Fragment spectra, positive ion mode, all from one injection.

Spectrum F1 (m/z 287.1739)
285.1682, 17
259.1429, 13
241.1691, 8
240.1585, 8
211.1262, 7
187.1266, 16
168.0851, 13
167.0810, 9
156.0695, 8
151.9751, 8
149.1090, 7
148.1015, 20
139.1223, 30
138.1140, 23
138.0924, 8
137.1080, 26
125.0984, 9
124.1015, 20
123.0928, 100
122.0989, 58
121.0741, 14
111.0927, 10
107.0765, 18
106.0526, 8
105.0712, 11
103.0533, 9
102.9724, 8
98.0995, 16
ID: Composition C17H23N2O2+; not identified further. A better scan would help confirm this. tR 3.7 min.

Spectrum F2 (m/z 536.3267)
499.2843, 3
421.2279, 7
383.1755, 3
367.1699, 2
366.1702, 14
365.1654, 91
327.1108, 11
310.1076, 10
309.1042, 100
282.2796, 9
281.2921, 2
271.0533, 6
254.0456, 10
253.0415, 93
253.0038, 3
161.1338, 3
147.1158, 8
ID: Formula candidates: C26H52NO6P2+, score 0.12. tR 8.9 min.

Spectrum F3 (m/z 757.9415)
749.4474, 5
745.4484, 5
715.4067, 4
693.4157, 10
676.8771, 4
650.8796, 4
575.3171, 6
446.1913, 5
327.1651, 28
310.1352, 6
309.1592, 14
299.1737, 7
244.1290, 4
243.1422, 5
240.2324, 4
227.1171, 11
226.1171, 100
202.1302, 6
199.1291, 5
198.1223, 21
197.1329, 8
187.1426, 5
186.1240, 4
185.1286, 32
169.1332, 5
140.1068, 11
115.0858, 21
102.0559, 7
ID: By mass alone: 115.0858 C5H11N2O+, 102.0559 C4H8NO2+. tR 5.8 min.

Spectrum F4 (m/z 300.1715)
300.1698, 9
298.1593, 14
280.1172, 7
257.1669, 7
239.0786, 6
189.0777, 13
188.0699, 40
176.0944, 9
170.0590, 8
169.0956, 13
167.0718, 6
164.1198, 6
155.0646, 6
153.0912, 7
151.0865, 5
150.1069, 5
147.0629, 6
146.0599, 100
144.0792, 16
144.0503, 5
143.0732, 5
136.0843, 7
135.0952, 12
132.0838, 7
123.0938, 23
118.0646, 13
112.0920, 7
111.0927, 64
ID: Best ion formula, uncertain: C17H22N3O2+. tR 2.9 min.
Assigned peaks: 300.1698 precursor; 257.1669 C16H21N2O+ (loss of HNCO); 188.0699 C11H10NO2+ (loss of C6H12N2); 170.0590 C11H8NO+ (loss of C6H14N2O); 153.0912 C9H13O2+ (loss of C8H9N3); 151.0865 C8H11N2O+ (loss of C9H11NO); 146.0599 C9H8NO+ (loss of C8H14N2O); 118.0646 C8H8N+ (loss of C9H14N2O2); 111.0927 C6H11N2+ (loss of C11H11NO2)

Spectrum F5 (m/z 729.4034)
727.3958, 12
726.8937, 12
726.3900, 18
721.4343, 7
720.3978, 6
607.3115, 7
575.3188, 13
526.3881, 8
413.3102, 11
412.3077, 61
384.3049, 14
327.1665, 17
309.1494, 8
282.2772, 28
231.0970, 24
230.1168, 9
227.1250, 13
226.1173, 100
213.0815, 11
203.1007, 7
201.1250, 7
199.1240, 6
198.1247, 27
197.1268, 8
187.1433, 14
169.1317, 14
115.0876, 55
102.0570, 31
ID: By mass alone: 115.0876 C5H11N2O+. tR 5.9 min.

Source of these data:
Source: Bacillus subtilis
Acquired on: maXis
Study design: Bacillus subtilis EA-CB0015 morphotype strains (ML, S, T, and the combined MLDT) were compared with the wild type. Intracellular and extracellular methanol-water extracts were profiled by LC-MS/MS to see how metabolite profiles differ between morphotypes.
Genotype: morphotype S
Strain: EA-CB0015
Study: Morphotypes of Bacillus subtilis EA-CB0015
